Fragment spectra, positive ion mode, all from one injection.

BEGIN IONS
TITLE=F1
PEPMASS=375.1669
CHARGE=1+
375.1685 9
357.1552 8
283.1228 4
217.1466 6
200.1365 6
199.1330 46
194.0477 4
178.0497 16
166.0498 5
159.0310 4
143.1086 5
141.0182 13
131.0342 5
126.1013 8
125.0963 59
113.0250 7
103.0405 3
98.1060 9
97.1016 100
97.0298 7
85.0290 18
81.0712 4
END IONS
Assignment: Small ions: 131.0342 C5H7O4+, 125.0963 C8H13O+, 97.1016 C7H13+, 85.0290 C4H5O2+. Tentative formulas, best first: C18H23N4O5+ 0.18. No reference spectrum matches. Retention 3.0 min.

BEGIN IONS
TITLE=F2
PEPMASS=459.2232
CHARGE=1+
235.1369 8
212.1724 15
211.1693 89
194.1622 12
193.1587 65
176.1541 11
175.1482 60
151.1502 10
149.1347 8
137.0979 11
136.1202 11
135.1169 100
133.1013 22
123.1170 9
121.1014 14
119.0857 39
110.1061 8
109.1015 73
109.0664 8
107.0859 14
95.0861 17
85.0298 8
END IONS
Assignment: Mass differences fit C12H20O10 to 135.1169. Fragment formulas: 211.1693 C13H23O2+, 135.1169 C10H15+, 109.1015 C8H13+. Tentatively CC1=CC(=O)CC(C)(C)C1CCC(C)OC1OC(COC(=O)CC(=O)O)C(O)C(O)C1O or a related isomer (C22H34O10, [M+H]+). Class: Fatty Acyls. Confidence 0.68. Retention 3.0 min.
Candidates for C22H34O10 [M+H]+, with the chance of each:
- CC1=CC(=O)CC(C)(C)C1CCC(C)OC1OC(COC(=O)CC(=O)O)C(O)C(O)C1O 68%
- none of these 32%

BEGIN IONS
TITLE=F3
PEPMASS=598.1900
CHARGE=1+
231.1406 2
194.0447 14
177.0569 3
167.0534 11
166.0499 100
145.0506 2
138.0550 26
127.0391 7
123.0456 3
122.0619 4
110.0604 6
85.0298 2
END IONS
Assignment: Small ions: 138.0550 C7H8NO2+, 127.0391 C6H7O3+, 110.0604 C6H8NO+. Formula: undetermined. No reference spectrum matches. Retention 3.0 min.

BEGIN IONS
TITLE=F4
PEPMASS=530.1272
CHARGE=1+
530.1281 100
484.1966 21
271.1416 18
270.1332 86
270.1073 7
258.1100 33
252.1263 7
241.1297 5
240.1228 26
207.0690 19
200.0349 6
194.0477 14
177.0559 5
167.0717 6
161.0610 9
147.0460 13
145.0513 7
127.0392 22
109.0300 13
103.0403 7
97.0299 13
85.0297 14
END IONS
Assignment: Ion C23H25NNaO12+, likely [M+Na]+ of C23H25NO12; structure open. This ion alone may not settle the call. Confidence 0.79. Retention 3.0 min.

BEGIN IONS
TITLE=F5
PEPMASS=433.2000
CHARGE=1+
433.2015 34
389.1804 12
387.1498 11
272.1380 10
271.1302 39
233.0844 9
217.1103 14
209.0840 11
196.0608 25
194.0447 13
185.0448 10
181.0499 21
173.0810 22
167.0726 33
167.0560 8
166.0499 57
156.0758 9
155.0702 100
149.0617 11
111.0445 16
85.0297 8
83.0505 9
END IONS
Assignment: Small ions: 111.0445 C6H7O2+. Formula: undetermined. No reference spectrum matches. Retention 3.0 min.

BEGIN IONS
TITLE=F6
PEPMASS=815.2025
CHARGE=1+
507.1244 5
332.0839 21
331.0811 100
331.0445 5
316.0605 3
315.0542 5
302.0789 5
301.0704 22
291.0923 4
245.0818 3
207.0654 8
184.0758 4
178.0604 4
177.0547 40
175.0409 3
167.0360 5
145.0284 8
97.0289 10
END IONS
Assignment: Main product ions: 331.0811 C17H15O7+, 177.0547 C10H9O3+. Likely COc1cc(-c2cc(=O)c3c(O)cc(OC4OC(C(=O)O)C(O)C(O)C4OC4OC(COC(=O)C=Cc5ccc(O)cc5)C(O)C(O)C4O)cc3o2)cc(OC)c1O or a close isomer (C38H38O20, [M+H]+). Class: Flavonoids. Confidence 0.89. Retention 3.0 min.

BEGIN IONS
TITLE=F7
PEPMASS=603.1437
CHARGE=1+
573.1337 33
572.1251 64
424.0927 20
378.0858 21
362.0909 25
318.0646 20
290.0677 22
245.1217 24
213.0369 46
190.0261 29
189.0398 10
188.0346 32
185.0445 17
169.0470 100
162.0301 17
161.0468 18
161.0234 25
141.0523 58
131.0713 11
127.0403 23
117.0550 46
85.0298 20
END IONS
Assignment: Mass differences fit CH2O to 573.1337. Small ions: 117.0550 C5H9O3+. Formula: undetermined. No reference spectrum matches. Retention 3.0 min.

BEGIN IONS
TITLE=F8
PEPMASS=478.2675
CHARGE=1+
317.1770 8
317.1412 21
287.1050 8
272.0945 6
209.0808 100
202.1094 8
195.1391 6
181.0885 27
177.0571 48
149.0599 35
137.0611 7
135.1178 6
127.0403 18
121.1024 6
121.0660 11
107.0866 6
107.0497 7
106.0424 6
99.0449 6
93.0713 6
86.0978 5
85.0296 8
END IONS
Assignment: Small ions: 107.0497 C7H7O+, 99.0449 C5H7O2+. Formula: undetermined. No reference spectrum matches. Retention 3.1 min.

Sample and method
Organism: Zea mays
MS platform: Q-Exactive
Sample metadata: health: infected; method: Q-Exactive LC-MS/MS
Study: 3D-Maize I
